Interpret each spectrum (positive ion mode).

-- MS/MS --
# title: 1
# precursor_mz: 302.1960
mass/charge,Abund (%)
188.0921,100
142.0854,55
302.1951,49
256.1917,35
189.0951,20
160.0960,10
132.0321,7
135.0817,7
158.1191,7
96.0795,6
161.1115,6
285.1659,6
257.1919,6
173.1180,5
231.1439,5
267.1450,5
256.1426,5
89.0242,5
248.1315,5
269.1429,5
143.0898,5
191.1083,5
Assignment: Tentative composition C15H28NO5+. A better scan would help confirm this. Retention 2.8 min.

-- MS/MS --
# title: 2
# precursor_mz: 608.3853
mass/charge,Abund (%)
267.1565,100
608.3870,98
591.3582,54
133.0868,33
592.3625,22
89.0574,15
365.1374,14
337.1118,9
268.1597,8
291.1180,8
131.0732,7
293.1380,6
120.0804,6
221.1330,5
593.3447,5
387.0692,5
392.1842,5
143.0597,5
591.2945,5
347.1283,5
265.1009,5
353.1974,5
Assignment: Ion formula C26H58NO14+; adduct and structure open. A better scan would help confirm this. Retention 2.8 min.

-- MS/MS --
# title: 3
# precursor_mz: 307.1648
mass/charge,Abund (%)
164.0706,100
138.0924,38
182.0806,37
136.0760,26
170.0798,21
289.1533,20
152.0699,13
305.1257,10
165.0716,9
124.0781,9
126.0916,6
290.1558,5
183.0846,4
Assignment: Mass differences fit H2O to 289.1533. Small ions: 136.0760 C8H10NO+, 126.0916 C7H12NO+. Possible markers: 136.0760 (tyrosine immonium). Retention 2.8 min.

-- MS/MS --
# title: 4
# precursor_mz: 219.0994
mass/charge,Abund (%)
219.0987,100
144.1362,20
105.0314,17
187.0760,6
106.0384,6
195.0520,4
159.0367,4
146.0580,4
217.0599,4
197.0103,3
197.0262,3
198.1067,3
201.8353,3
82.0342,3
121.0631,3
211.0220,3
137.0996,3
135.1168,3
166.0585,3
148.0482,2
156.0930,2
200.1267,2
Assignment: Ion formula C11H16NaO3+; adduct and structure open. This ion alone may not settle the call. Retention 2.7 min.

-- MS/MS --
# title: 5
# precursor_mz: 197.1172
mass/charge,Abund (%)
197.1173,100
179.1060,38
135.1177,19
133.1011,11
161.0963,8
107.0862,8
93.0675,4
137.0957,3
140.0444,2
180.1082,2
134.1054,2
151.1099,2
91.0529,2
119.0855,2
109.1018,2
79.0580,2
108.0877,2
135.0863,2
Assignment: Tentatively Loliolide, CC1(C)CC(O)CC2(C)OC(=O)C=C12 (C11H16O3, [M+H]+). A better scan would help confirm this. Retention 2.7 min.
Candidates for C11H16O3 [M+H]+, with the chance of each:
  Loliolide, CC1(C)CC(O)CC2(C)OC(=O)C=C12: 0.52
  CC1(C)CCC(O)C2(C)OC(=O)C=C12 (in silico): 0.03
  something else: 0.45

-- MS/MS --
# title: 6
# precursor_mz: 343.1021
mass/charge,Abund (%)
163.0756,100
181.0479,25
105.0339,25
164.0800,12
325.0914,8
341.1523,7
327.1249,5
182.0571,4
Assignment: Ion C15H19O9+, likely [M+H-H2O]+ of C15H20O10; structure open. A better scan would help confirm this. Retention 2.8 min.
Candidates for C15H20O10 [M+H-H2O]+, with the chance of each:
  COc1cc(C(=O)OCC2OC(O)C(O)C(O)C2O)cc(OC)c1O: 0.42
  Benzoic acid + 1O, 2MeO, O-Hex, COc1cc(C(=O)OC2OC(CO)C(O)C(O)C2O)cc(OC)c1O: 0.08
  COc1cc(C(=O)OC2C(O)OC(CO)C(O)C2O)cc(OC)c1O: 0.04
  COc1cc(C(=O)OCC(O)C(O)C(O)C(O)C=O)cc(OC)c1O (in silico): 0.03
  something else: 0.43

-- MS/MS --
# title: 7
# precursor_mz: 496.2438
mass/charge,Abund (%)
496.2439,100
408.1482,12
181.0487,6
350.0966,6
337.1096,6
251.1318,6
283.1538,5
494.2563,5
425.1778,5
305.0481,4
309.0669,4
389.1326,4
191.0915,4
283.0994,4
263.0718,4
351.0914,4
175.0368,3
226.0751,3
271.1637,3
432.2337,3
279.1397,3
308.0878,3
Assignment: Ion formula C27H34N3O6+; adduct and structure open. A better scan would help confirm this. Retention 2.7 min.

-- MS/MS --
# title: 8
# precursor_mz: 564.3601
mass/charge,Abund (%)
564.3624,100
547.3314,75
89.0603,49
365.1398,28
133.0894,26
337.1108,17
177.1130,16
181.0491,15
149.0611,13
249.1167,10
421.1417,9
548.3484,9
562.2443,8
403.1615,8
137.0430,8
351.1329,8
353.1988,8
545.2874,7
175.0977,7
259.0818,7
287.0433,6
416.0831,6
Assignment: Mass differences fit NH3 to 547.3314. Small ions: 89.0603 C4H9O2+. Possible markers: 89.0603 (polyethylene glycol unit). Retention 2.7 min.

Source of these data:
Sample origin: Homo sapiens
Instrument: maXis
Sample metadata: material: feces
Data set: Danone fermentation study
Tags: fecal, fermentation, fermented foods
